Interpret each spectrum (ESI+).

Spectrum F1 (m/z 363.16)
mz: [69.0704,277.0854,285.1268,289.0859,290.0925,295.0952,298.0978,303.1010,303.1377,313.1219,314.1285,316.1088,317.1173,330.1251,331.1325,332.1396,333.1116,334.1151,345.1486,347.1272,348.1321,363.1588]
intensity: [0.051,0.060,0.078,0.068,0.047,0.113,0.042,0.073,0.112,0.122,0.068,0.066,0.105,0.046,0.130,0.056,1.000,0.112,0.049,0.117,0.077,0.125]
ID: Fragments with one fitting formula: 69.0704 C5H9+. Formula: undetermined. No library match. Observed at 5.6 min.

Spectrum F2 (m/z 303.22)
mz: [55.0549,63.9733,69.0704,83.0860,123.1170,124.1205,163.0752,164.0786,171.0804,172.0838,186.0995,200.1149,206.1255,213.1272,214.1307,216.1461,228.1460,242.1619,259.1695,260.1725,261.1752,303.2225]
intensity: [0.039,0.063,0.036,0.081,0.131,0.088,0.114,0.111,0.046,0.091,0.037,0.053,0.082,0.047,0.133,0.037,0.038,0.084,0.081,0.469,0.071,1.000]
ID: Fragments with one fitting formula: 123.1170 C9H15+, 83.0860 C6H11+, 69.0704 C5H9+. Formula: undetermined. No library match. Observed at 5.6 min.

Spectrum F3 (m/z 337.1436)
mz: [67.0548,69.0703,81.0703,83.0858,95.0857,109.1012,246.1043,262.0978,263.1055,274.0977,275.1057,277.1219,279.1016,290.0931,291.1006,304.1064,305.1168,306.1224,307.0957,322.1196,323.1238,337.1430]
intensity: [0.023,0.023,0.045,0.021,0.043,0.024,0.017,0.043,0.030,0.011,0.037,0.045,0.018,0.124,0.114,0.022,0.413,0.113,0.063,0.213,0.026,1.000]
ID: Fragments with one fitting formula: 109.1012 C8H13+, 95.0857 C7H11+, 83.0858 C6H11+, 81.0703 C6H9+, 69.0703 C5H9+, 67.0548 C5H7+. Formula: undetermined. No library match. Observed at 5.7 min.

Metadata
Species: Euphorbiaceae
Acquired on: Q-Exactive Plus
Preparation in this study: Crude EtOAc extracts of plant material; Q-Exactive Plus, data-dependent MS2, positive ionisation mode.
Extract: ethyl acetate
Setting: New Caledonia
Material: plant crude extract
Method: Q-Exactive Plus, ddMS2, positive mode
Study: New Caledonian Euphorbiaceae part1
Keywords: euphorbiaceae, new-caledonia
Repository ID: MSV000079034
